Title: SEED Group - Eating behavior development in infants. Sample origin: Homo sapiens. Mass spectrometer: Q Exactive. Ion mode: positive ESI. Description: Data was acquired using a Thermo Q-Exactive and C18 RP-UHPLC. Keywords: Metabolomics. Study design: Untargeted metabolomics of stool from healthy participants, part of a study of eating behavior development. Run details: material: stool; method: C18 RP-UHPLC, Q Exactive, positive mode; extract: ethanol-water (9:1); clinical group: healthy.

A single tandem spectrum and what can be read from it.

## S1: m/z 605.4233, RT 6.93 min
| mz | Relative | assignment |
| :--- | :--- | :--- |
| 57.0704 | 20 | C4H9+ |
| 71.0858 | 38 | C5H11+ |
| 85.1013 | 28 | C6H13+ |
| 87.0442 | 33 | C4H7O2+ |
| 89.0597 | 116 | C4H9O2+ |
| 121.0647 | 20 | C8H9O+ |
| 133.0859 | 60 |  |
| 165.0911 | 14 | C10H13O2+ |
| 177.1123 | 15 | C8H17O4+ |
| 605.4240 | 1000 | precursor |
-> Tentatively Polidocanol, CCCCCCCCCCCCOCCOCCOCCOCCOCCOCCOCCOCCOCCO or a related isomer (C30H62O10, [M+Na]+). Another ion of the same compound would help confirm this.
